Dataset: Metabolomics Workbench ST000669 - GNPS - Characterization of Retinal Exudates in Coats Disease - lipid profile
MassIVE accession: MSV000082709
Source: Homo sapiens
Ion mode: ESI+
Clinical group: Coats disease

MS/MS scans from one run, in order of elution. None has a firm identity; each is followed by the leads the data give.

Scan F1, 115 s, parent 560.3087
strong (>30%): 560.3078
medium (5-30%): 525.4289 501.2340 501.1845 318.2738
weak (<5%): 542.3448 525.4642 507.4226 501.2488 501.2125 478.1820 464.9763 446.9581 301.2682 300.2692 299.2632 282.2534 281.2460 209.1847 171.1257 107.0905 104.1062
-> Best ion formula, uncertain: C26H52KNO7P+. Another ion of the same compound would help confirm this.

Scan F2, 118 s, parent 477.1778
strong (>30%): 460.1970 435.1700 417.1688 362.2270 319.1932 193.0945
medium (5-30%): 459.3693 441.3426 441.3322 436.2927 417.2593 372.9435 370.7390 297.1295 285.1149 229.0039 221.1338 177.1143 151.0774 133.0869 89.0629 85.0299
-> Mass differences fit C2H2O to 435.1700. Small ions: 85.0299 C4H5O2+. Ranked ion formulas (unconfirmed): C18H35N2NaO7PS+ (64% of fragment height).

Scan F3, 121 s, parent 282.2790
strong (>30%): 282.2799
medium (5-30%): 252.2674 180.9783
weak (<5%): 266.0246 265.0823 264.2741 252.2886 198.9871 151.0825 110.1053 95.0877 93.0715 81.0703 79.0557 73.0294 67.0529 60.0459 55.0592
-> Composition C18H36NO+; not identified further.

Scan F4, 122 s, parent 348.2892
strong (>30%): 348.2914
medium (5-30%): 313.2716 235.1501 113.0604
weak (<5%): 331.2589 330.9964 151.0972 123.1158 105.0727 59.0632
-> Best ion formula, uncertain: C22H38NO2+.

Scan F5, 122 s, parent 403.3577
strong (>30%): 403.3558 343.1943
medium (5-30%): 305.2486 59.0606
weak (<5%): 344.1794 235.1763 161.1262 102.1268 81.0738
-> Composition C27H47O2+; not identified further. Possibly formed in the source.

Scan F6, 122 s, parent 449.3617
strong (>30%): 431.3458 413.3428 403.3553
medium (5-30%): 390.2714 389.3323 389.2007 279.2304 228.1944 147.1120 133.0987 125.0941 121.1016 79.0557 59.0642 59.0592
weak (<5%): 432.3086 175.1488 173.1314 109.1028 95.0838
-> Mass differences fit 2 H2O to 413.3428. Small ions: 147.1120 C6H15N2O2+, 121.1016 C9H13+, 79.0557 C6H7+, 59.0592 C2H7N2+.

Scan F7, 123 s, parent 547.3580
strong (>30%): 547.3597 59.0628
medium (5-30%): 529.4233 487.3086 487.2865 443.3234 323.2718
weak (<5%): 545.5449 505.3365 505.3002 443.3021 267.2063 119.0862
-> Composition C27H56KO8+; not identified further. Another ion of the same compound would help confirm this.

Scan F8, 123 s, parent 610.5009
strong (>30%): 593.4752 [C36H65O6+] 575.4613 557.4550 [C36H61O4+]
medium (5-30%): 610.4989 [C36H68NO6+ precursor] 548.3131 548.2925 539.4491 [C36H59O3+] 521.4351 [C36H57O2+] 461.3557 435.3442 [C27H47O4+] 403.3635 295.2226 279.2302 [C18H31O2+] 277.2129
weak (<5%): 550.2823 433.3167 417.3372 401.3468 389.3456 315.2522 [C18H35O4+] 297.2375 171.0998
-> Likely formula C36H64O6 ([M+NH4]+, ion C36H68NO6+).

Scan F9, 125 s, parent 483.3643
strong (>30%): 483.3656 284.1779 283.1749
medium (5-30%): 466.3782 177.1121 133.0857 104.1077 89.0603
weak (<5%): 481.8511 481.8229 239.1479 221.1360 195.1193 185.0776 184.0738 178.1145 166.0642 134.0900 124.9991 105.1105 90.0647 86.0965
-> Best ion formula, uncertain: C26H52NaO6+.

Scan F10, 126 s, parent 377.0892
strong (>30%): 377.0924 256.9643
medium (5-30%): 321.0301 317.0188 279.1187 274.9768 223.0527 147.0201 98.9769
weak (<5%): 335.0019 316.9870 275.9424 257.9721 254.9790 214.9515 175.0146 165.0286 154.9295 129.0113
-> Probably not a sample metabolite as such: iron adduct ion, FeC17H23NO5+.

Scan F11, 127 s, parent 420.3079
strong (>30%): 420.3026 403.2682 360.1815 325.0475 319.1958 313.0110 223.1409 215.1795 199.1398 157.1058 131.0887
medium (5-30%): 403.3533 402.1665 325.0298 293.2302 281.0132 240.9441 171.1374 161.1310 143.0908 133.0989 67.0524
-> Not annotated.

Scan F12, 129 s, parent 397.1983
strong (>30%): 397.1993 [C24H29O5+ precursor] 119.0862 [C9H11+]
medium (5-30%): 352.3227 296.1991 295.1924 288.2423 263.1259 [C15H19O4+] 256.9691 189.1616 133.0658 [C9H9O+]
weak (<5%): 314.2116 231.0784 171.1159 161.1339 157.1033 91.0557 67.0560
-> Best ion formula, uncertain: C24H29O5+. This spectrum alone may not be enough to confirm it.

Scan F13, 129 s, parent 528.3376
strong (>30%): 528.3383 [C26H52NNaO6P+ precursor] 469.2674 [C23H43NaO6P+]
medium (5-30%): 511.1821 329.2014 328.2016
weak (<5%): 511.4119 511.3949 511.1950 510.2022 467.7538 455.1404 455.1208 329.2184 327.1994 304.1163 179.1191 178.1177 177.1133 134.0880 133.0884 104.1078 [C5H14NO+] 89.0595
-> Likely formula C26H52NO6P ([M+Na]+, ion C26H52NNaO6P+).

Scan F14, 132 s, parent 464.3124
strong (>30%): 464.3130 [C23H47NO6P+ precursor]
medium (5-30%): 446.3031 [C23H45NO5P+] 429.3351 310.3094 [C20H40NO+] 292.3013 [C20H38N+]
weak (<5%): 447.3480 447.3215 447.2169 411.3270 404.2495 401.3453 390.2792 [C20H41NO4P+] 345.2094 231.0768 223.1681 173.0204 171.1368 [C10H19O2+] 163.1418 155.0112 [C3H8O5P+] 142.0261 88.1124 [C5H14N+] 67.0549
-> Likely the lipid LPE O-18:2 (C23H46NO6P, [M+H]+).

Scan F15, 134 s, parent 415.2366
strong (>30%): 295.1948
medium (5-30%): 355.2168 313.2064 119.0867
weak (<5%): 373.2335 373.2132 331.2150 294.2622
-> Mass differences fit C2H4O2 to 355.2168. Ranked ion formulas (unconfirmed): C27H31N2O2+ (90% of fragment height). If right, neutral C27H30N2O2, [M+H]+. If C27H31N2O2+: main product ions: 355.2168 C25H27N2+, 119.0867 C9H11+.

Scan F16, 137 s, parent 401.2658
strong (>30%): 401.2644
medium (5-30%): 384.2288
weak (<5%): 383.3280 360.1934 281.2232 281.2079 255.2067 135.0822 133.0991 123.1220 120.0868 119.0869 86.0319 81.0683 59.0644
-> Ranked ion formulas (unconfirmed): C23H38NaO4+ (54% of fragment height).

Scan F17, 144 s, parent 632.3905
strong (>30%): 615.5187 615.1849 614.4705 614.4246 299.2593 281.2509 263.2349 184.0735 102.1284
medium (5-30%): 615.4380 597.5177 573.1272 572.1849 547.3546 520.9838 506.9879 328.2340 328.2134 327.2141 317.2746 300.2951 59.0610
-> Small ions: 102.1284 C6H16N+, 59.0610 C2H7N2+.

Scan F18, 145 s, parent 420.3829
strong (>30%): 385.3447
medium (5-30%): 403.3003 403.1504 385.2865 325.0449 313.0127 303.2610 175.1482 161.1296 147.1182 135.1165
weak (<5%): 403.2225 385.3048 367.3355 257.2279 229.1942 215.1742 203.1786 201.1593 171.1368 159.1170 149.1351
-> Ranked ion formulas (unconfirmed): C27H50NO2+ (49% of fragment height). If right, neutral C27H49NO2, [M+H]+. If C27H50NO2+: fragments: 385.3447 C27H45O+, 203.1786 C15H23+, 175.1482 C13H19+, 147.1182 C11H15+, 135.1165 C10H15+.

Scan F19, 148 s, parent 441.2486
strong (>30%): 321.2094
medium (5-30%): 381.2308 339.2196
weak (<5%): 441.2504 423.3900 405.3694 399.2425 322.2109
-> Mass differences fit C2H4O2 to 381.2308. Ranked ion formulas (unconfirmed): C24H33N4O4+ (86% of fragment height).

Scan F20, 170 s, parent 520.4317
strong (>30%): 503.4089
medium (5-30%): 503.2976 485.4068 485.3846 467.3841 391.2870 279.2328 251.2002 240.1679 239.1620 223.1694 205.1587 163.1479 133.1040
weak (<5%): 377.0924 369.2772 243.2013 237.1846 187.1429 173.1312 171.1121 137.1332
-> Mass differences fit NH3 to 503.4089.

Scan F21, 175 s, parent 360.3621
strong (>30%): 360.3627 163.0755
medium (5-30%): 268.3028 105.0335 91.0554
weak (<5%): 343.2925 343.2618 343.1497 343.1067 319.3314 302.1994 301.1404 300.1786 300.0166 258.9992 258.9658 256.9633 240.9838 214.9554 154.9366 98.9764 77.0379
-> Best ion formula, uncertain: C25H46N+. This spectrum alone may not be enough to confirm it.

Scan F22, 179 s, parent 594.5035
strong (>30%): 577.4807 [C36H65O5+] 559.4710 [C36H63O4+]
medium (5-30%): 594.5071 [C36H68NO5+ precursor] 541.4622 [C36H61O3+] 523.4519 [C36H59O2+] 405.3701 [C27H49O2+] 391.3604 [C26H47O2+] 279.2325 [C18H31O2+]
weak (<5%): 576.4830 513.4564 477.3958 463.3773 461.3652 449.3666 447.3481 445.3671 441.3575 419.3943 411.3294 307.2644 265.2150 173.1315
-> Likely formula C36H64O5 ([M+NH4]+, ion C36H68NO5+).
